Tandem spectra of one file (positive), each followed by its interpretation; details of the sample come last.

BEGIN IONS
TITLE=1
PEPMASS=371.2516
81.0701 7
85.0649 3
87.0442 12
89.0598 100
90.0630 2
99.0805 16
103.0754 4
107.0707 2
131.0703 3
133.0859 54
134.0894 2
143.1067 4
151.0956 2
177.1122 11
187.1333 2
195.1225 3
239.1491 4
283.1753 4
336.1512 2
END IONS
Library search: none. No formula scored well. By mass alone: 133.0859 C6H13O3+, 99.0805 C6H11O+, 89.0598 C4H9O2+, 87.0442 C4H7O2+, 81.0701 C6H9+. Retention time: 5.8 min.

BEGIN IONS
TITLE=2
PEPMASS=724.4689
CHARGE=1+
81.0700 5 C6H9+
87.0442 18 C4H7O2+
89.0598 100 C4H9O2+
99.0805 18 C6H11O+
103.0753 3
113.0961 4
131.0703 5 C6H11O3+
133.0860 67 C6H13O3+
143.1066 6 C8H15O2+
175.0964 3
177.1122 14 C8H17O4+
187.1330 2
221.1383 2
239.1487 2
283.1757 3
327.2021 2
707.4436 5 C32H67O16+ (loss of NH3)
END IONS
Tentative composition C32H70NO16+. Confidence 0.59. Retention time: 5.8 min.
Structure candidates for C32H66O16 [M+NH4]+, most likely first: OCCOCCOCCOCCOCCOCCOCCOCCCCOCCOCCOCCOCCOCCOCCOCCO (in silico) (0.11); CCOCCOCCOCCOCCOCCOCCOCCOCCOCCOCCOCCOCCOCCOCCOCCO (0.04); not listed (0.85)

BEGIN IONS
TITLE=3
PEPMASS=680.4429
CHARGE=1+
81.0701 7 C6H9+
87.0442 16 C4H7O2+
89.0598 100 C4H9O2+
99.0805 16 C6H11O+
113.0961 4
131.0703 5 C6H11O3+
133.0859 76 C6H13O3+
143.1068 10 C8H15O2+
151.0966 3
177.1122 15 C8H17O4+
187.1329 5 C10H19O3+
195.1227 3
231.1591 4 C12H23O4+
239.1490 3
663.4169 3
END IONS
Ion C30H66NO15+, likely [M+NH4]+ of C30H62O15; structure open. Class: Organooxygen compounds. Confidence 0.85. Retention time: 5.7 min.
Structure candidates for C30H62O15 [M+NH4]+, most likely first: CCOCCOCCOCCOCCOCCOCCOCCOCCOCCOCCOCCOCCOCCOCCO (0.43); OCCOCCOCCOCCOCCOCCOCCCCOCCOCCOCCOCCOCCOCCOCCO (0.17); not listed (0.40)

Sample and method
Source given for the study: environmental samples
MS platform: Q Exactive
Study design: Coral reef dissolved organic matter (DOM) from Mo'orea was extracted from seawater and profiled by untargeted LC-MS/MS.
Material: seawater DOM (PPL extract)
Method: Q Exactive LC-MS/MS, PPL extract
Setting: coral reef, Mo'orea
Title: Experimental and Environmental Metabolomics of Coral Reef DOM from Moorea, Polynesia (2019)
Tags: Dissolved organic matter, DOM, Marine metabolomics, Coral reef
